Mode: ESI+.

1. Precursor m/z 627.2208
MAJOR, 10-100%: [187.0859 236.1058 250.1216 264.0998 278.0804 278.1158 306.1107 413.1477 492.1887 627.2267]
Unassigned. Retention time: 495 s.

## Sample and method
Source given for the study: environmental samples
MS platform: Q Exactive
Study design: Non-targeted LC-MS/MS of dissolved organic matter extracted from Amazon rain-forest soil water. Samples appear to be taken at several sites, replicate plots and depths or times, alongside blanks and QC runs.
Run details: material: soil dissolved organic matter; setting: Amazon rain-forest soil; extract: solid phase extraction (PPL), methanol; method: C18 reverse phase, positive mode, Q Exactive
Title: Soil DOM
Repository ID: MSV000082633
